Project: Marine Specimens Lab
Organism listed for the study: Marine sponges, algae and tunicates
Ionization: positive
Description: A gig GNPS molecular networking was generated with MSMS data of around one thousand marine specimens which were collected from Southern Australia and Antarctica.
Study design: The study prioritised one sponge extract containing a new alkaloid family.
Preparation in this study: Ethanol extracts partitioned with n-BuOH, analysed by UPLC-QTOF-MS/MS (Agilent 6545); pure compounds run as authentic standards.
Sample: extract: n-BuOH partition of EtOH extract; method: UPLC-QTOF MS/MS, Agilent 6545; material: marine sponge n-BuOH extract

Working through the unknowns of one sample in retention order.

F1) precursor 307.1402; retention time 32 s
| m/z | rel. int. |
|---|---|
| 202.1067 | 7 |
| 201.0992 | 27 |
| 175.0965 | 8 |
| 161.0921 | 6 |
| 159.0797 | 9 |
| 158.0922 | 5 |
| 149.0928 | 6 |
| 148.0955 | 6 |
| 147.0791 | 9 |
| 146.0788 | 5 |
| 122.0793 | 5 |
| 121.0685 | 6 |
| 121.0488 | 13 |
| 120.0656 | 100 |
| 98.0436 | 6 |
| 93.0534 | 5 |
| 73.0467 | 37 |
Low-mass fragments fit 148.0955 C6H14NO3+, 120.0656 C4H10NO3+, 93.0534 C3H9O3+. Formula: undetermined. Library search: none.

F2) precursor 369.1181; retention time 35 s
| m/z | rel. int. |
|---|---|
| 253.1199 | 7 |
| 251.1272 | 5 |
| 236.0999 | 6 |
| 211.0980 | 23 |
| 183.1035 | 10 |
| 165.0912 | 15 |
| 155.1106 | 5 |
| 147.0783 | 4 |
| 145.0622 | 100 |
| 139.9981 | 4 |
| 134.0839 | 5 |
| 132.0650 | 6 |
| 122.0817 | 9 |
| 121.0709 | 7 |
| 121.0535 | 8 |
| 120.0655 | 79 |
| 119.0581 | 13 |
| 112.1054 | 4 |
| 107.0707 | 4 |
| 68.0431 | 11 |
Low-mass fragments fit 132.0650 C5H10NO3+, 120.0655 C4H10NO3+. Candidate ion formulas, none certain: C18H17N4O5+ 0.20. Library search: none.

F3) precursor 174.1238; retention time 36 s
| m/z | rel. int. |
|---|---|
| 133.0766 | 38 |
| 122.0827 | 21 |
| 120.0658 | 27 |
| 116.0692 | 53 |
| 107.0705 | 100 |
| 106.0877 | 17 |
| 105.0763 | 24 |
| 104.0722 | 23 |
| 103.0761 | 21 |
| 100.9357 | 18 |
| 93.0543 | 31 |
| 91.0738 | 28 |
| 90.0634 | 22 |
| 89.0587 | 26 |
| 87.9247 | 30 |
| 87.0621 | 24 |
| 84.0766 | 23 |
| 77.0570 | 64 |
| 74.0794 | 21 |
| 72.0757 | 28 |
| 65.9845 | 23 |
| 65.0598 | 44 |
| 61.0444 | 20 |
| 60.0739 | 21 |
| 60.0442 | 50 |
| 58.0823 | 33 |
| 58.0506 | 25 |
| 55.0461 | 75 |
Tentative composition C7H16N3O2+. A better scan would help confirm this. Much of the strong signal is not assigned to this ion.

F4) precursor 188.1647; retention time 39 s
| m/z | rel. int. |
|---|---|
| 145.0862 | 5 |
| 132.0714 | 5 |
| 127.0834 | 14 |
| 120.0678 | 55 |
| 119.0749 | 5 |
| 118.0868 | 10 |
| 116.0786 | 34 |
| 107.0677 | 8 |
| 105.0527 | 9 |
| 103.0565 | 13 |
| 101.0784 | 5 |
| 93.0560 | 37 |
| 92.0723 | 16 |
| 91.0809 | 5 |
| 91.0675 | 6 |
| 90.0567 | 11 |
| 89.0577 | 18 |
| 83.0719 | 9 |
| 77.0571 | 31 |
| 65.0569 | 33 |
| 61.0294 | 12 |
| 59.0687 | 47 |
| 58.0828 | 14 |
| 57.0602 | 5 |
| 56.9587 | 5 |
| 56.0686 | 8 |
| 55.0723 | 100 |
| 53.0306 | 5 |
Composition C10H22NO2+; not identified further. A better scan would help confirm this. Much of the strong signal is not assigned to this ion.

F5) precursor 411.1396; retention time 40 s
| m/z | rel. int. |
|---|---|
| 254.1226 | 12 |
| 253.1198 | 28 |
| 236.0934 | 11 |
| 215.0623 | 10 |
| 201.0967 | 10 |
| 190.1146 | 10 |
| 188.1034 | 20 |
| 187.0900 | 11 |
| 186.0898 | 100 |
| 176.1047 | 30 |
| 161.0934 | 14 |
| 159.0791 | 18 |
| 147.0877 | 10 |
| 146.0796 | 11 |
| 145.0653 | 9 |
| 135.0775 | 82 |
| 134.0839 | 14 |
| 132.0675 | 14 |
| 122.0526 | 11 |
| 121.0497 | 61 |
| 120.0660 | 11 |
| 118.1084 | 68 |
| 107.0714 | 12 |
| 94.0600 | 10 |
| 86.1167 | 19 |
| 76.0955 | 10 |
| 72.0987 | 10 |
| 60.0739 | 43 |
Low-mass fragments fit 146.0796 C6H12NO3+. Formula: undetermined. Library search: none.

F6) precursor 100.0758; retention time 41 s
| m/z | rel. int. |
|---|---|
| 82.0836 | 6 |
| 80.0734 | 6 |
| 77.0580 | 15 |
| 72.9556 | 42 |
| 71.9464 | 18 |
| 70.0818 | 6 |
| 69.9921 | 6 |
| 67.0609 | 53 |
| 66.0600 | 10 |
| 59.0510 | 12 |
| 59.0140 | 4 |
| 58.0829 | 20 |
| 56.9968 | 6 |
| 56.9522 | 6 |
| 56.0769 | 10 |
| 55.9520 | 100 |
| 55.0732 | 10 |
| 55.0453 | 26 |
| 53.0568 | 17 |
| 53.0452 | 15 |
Composition C5H10NO+; not identified further. A better scan would help confirm this. Much of the strong signal is not assigned to this ion.

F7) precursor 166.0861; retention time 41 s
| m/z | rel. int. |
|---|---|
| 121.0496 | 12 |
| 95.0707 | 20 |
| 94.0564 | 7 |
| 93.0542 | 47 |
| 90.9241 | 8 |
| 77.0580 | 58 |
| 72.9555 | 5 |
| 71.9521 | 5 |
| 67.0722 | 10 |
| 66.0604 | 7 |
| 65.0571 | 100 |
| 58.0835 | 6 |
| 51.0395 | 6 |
Tentative composition C9H12NO2+. Much of the strong signal is not assigned to this ion.

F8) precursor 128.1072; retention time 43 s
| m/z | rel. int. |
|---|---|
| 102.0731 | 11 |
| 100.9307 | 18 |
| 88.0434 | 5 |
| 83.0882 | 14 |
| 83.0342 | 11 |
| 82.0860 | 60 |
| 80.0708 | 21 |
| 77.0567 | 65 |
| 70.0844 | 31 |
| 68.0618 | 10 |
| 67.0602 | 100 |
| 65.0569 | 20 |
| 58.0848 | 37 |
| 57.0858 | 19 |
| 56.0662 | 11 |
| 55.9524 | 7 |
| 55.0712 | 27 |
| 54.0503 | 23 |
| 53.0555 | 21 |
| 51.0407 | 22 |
Tentative composition C7H14NO+. A better scan would help confirm this. Much of the strong signal is not assigned to this ion.

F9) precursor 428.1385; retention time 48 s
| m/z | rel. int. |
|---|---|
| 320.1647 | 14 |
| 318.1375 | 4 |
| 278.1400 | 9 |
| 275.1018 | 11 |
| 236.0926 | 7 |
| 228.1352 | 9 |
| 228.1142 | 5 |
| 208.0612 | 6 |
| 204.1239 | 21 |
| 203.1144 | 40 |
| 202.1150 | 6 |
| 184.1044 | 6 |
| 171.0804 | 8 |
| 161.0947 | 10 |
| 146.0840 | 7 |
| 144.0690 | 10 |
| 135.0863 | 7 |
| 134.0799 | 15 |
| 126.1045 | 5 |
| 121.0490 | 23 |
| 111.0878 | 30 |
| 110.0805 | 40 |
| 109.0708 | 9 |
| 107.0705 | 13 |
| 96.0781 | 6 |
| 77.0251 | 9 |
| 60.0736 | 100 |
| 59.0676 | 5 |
Low-mass fragments fit 134.0799 C5H12NO3+, 107.0705 C4H11O3+. Formula: undetermined. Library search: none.

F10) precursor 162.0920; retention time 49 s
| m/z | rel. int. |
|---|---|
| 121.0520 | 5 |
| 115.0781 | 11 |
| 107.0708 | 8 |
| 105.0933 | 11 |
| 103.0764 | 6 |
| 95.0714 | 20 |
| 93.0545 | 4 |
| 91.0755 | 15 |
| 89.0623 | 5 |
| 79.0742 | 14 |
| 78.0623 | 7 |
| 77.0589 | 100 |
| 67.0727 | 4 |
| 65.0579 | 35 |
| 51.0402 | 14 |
Formula: undetermined. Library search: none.

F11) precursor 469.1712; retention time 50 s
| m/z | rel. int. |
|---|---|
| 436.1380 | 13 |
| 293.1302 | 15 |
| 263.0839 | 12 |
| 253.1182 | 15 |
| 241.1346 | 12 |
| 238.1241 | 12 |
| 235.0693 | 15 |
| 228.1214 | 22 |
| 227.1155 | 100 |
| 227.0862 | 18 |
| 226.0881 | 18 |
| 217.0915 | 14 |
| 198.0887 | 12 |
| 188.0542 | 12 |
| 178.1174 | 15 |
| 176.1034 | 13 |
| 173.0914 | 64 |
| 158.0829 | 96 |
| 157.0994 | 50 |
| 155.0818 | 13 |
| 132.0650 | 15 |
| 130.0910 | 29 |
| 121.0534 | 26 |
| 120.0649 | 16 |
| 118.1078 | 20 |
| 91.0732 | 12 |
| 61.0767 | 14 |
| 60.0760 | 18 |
Low-mass fragments fit 132.0650 C5H10NO3+, 120.0649 C4H10NO3+, 61.0767 C2H9N2+. Formula: undetermined. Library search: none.

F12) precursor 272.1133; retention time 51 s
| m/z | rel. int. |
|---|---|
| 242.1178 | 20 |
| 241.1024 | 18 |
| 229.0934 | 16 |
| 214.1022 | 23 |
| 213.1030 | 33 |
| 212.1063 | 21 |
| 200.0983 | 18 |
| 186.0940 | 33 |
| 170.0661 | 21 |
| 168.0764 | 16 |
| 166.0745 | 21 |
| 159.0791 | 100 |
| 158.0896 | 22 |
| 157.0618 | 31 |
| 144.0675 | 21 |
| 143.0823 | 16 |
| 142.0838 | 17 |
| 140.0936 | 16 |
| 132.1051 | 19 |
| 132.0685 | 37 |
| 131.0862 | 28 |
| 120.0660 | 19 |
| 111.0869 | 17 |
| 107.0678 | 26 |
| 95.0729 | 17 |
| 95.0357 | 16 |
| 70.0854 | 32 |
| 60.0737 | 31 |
Low-mass fragments fit 131.0862 C10H11+. Formula: undetermined. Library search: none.

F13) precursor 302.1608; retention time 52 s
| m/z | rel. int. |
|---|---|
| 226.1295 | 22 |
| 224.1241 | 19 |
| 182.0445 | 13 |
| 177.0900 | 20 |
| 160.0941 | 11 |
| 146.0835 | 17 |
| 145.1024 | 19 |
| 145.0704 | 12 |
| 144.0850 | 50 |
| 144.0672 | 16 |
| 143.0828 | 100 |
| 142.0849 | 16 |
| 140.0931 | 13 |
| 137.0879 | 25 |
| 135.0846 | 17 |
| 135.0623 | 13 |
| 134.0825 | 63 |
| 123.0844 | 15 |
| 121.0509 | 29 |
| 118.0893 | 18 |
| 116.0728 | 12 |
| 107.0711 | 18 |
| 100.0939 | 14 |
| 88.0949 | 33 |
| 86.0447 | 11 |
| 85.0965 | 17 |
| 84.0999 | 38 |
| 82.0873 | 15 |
Tentative composition C14H24NO6+. The call may need more than this one scan. Much of the strong signal is not assigned to this ion.

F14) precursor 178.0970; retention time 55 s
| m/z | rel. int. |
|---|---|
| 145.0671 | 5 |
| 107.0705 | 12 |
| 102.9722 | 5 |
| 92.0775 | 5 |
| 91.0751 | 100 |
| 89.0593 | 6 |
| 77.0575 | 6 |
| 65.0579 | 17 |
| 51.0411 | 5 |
Low-mass fragments fit 107.0705 C4H11O3+. Candidate ion formulas, none certain: C9H12N3O+ 0.12. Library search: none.

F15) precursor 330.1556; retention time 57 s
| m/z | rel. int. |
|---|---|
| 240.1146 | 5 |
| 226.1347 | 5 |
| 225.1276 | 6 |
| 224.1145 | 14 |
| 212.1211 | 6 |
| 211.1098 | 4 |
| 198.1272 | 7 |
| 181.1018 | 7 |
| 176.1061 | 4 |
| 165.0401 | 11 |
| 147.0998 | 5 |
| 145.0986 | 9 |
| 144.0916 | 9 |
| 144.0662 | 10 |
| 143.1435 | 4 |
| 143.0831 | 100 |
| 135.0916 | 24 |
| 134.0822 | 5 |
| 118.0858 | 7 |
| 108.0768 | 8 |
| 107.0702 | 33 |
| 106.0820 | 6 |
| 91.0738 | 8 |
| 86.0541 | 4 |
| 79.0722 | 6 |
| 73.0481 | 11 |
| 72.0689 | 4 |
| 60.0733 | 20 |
Low-mass fragments fit 118.0858 C5H12NO2+, 107.0702 C4H11O3+, 91.0738 C4H11O2+. Formula: undetermined. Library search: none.

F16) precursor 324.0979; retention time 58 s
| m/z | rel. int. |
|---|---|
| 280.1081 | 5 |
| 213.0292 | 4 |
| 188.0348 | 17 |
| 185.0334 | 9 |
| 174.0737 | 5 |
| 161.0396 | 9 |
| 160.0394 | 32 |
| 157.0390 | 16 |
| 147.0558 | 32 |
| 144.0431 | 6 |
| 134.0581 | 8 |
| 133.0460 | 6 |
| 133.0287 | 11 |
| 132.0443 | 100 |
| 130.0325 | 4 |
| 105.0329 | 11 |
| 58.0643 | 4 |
Candidate ion formulas, none certain: C17H14N3O4+ 0.23. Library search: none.

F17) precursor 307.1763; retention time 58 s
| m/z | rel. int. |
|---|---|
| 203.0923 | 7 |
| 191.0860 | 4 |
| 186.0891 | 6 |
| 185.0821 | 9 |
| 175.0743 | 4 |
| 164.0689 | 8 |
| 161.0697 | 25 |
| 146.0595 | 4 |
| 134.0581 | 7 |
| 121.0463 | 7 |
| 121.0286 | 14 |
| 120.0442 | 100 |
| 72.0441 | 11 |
Low-mass fragments fit 72.0441 C3H6NO+. Candidate ion formulas, none certain: C15H23N4O3+ 0.18. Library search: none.

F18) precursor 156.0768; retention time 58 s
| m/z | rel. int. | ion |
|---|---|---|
| 130.0706 | 12 |  |
| 104.0547 | 6 |  |
| 99.0406 | 6 |  |
| 98.0113 | 5 |  |
| 89.0302 | 6 |  |
| 84.0246 | 9 |  |
| 72.0561 | 9 |  |
| 58.0650 | 12 | C3H8N+ loss of C3H2N2O2 |
| 58.0284 | 51 | C2H4NO+ loss of C4H6N2O |
| 57.0201 | 6 |  |
| 56.0140 | 100 | C2H2NO+ loss of C4H8N2O |
| 55.0287 | 34 | C2H3N2+ loss of C4H7NO2 |
| 53.0381 | 7 | C4H5+ loss of C2H5N3O2 |
Ion C6H10N3O2+, likely [M+H]+ of C6H9N3O2; structure open.
Candidates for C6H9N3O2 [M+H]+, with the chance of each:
  medazomide, CN1N=C(C(N)=O)CCC1=O: 0.12
  2-(dimethylamino)-5-hydroxy-1H-pyrimidin-6-one, CN(C)c1ncc(O)c(=O)[nH]1: 0.04
  other: 0.84

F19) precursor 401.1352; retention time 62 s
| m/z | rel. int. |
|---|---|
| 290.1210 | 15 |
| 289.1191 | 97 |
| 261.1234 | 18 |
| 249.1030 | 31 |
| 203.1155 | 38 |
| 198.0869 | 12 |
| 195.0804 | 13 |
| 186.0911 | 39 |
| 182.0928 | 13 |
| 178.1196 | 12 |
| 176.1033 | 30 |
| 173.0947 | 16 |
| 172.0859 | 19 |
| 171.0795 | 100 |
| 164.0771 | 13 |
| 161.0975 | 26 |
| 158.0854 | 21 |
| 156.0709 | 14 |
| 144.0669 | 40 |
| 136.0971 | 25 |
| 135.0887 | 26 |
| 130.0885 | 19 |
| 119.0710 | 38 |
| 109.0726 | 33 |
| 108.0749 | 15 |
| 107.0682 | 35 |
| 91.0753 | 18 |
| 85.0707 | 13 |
Low-mass fragments fit 91.0753 C4H11O2+. Formula: undetermined. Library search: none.
